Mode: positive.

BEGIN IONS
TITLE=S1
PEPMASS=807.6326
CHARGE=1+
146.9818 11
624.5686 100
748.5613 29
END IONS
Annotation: A weak lead: SM 40:2;O2, C45H89N2O6P, [M+Na]+. RT = 1341 s.
Peaks:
146.9818: C2H5NaO4P+
748.5613: C42H80NNaO6P+ (loss of C3H9N)

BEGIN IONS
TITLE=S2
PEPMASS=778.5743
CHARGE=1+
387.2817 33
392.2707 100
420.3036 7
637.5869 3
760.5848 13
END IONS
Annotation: The ion is C45H81NO7P+. Class: Glycerophospholipids. A better scan would help confirm this. RT = 1346 s

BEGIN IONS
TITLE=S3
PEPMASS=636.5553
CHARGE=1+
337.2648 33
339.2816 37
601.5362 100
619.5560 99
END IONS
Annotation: The ion is C39H74NO5+. Some main peaks are unassigned, so the spectrum may be mixed. RT = 1348 s

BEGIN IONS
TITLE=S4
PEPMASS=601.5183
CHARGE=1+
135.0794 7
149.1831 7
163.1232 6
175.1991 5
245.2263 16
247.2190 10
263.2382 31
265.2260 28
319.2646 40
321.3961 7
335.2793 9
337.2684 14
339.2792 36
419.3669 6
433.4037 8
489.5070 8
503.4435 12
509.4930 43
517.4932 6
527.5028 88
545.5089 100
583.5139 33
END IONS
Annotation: Ion formula probably C39H69O4+. RT = 1350 s

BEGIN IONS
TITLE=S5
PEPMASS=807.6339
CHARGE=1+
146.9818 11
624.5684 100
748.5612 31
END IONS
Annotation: A weak lead: SM 40:2;O2, C45H89N2O6P, [M+Na]+. RT = 1350 s.
Peaks:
146.9818: C2H5NaO4P+
748.5612: C42H80NNaO6P+ (loss of C3H9N)

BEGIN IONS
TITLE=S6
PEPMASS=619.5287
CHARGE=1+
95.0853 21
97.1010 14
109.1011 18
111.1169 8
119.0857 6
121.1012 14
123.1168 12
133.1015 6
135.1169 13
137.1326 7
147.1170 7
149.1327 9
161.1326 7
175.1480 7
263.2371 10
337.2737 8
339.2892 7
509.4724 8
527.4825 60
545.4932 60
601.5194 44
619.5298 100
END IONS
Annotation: Ion formula probably C39H71O5+. RT = 1352 s.
Peaks:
95.0853: C7H11+
97.1010: C7H13+
109.1011: C8H13+
111.1169: C8H15+
119.0857: C9H11+
121.1012: C9H13+
123.1168: C9H15+
133.1015: C10H13+
135.1169: C10H15+
137.1326: C10H17+
147.1170: C11H15+
149.1327: C11H17+
161.1326: C12H17+
175.1480: C13H19+
263.2371: C18H31O+
337.2737: C21H37O3+
339.2892: C21H39O3+
509.4724: C36H61O+ (loss of C3H10O4)
527.4825: C36H63O2+ (loss of C3H8O3)
545.4932: C36H65O3+ (loss of C3H6O2)
601.5194: C39H69O4+ (loss of H2O)
619.5298: precursor

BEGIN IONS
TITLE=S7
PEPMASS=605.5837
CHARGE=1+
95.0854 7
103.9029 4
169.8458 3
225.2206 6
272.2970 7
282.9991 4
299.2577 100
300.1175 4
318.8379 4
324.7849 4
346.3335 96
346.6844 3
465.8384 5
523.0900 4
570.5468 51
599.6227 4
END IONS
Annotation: Precursor loses H2O + NH3 to 570.5468. Small ions: 95.0854 C7H11+. No formula scored well. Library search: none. RT = 1360 s

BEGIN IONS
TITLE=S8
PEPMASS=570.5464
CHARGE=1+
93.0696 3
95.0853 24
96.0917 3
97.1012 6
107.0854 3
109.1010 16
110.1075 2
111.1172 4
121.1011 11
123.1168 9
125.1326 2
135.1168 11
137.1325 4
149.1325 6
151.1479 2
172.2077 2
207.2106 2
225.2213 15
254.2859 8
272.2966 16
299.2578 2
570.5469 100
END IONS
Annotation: Ion formula probably C35H72NO4+. A better scan would help confirm this. RT = 1361 s.
Peaks:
93.0696: C7H9+
95.0853: C7H11+
97.1012: C7H13+
107.0854: C8H11+
109.1010: C8H13+
111.1172: C8H15+
121.1011: C9H13+
123.1168: C9H15+
125.1326: C9H17+
135.1168: C10H15+
137.1325: C10H17+
149.1325: C11H17+
151.1479: C11H19+
207.2106: C15H27+
225.2213: C15H29O+
299.2578: C18H35O3+
570.5469: precursor

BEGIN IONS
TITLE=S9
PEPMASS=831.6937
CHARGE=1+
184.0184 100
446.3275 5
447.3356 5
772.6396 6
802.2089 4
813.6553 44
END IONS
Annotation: Ion formula probably C47H96N2O7P+. A better scan would help confirm this. RT = 1363 s

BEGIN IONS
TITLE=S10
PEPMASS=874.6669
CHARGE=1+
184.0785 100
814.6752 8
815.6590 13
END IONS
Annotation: Ion formula probably C52H93NO7P+. Some main peaks are unassigned, so the spectrum may be mixed. RT = 1366 s

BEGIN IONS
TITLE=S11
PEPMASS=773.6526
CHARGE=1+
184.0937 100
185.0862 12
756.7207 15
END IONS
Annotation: Ion formula probably C44H90N2O6P+. RT = 1372 s

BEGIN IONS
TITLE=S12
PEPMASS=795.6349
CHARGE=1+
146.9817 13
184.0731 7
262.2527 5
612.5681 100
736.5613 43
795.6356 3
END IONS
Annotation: Ion C44H89N2NaO6P+, likely [M+Na]+ of C44H89N2O6P; structure open. Class: Sphingolipids. RT = 1375 s.
Peaks:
146.9817: C2H5NaO4P+
262.2527: C18H32N+
612.5681: C39H75NNaO2+ (loss of C5H14NO4P)
736.5613: C41H80NNaO6P+ (loss of C3H9N)
795.6356: precursor

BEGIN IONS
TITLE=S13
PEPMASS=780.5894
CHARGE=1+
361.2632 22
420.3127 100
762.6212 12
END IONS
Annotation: Ion formula probably C45H83NO7P+. A better scan would help confirm this. RT = 1387 s

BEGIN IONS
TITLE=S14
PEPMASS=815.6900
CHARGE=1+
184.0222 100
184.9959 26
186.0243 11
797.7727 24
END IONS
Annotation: Ion formula probably C47H94N2O6P+. The selected precursor is its M+2 isotope peak. RT = 1393 s

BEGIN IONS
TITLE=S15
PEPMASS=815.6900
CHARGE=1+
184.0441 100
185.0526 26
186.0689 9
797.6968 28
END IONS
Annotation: A weak lead: SM 42:2;O2, C47H93N2O6P, [M+H]+. The selected precursor is its M+2 isotope peak. RT = 1403 s

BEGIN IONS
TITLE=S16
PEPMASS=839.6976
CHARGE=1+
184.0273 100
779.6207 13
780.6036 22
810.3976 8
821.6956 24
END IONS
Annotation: Ion formula probably C49H96N2O6P+. A better scan would help confirm this. RT = 1409 s

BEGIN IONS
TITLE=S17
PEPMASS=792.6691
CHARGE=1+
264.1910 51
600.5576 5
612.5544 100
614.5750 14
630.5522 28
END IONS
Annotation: Ion C48H90NO7+, likely [M+H-H2O]+ of C48H91NO8; structure open. A better scan would help confirm this. RT = 1410 s.
Peaks:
600.5576: C36H74NO5+ (loss of C12H16O2)
612.5544: C37H74NO5+ (loss of C11H16O2)

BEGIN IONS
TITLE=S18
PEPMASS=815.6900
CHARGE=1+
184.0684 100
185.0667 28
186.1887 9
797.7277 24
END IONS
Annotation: Ion formula probably C47H94N2O6P+. The selected precursor is its M+2 isotope peak. RT = 1412 s

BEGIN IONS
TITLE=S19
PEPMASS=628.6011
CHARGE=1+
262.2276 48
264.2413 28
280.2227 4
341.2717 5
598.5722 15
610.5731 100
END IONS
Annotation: The ion is C42H78NO2+. A better scan would help confirm this. RT = 1419 s

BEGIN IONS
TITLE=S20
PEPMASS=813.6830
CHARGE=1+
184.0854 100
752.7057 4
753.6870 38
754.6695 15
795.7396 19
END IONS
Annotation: Likely the lipid SM 42:2;O2 (C47H93N2O6P, [M+H]+). RT = 1421 s

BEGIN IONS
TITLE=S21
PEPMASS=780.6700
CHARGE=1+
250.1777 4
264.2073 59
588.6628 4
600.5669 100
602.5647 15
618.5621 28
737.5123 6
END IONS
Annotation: Ion C47H90NO7+, likely [M+H-H2O]+ of C47H91NO8; structure open. A better scan would help confirm this. RT = 1441 s.
Peaks:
264.2073: C17H28O2+•
602.5647: C40H74O3+•

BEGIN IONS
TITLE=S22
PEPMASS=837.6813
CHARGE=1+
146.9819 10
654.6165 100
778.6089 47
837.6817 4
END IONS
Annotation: Likely the lipid SM 42:1;O2 (C47H95N2O6P, [M+Na]+). RT = 1448 s.
Peaks:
146.9819: C2H5NaO4P+
778.6089: C44H86NNaO6P+ (loss of C3H9N)
837.6817: precursor

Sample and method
Source: Homo sapiens
MS platform: LTQ Velos ETD
Study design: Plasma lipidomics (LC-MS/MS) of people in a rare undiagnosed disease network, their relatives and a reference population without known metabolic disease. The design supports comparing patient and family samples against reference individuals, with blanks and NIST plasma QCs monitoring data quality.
This injection: method: LC-MS/MS lipidomics positive mode; material: blood plasma; clinical group: undiagnosed disease network participant (proband or relative)
Project: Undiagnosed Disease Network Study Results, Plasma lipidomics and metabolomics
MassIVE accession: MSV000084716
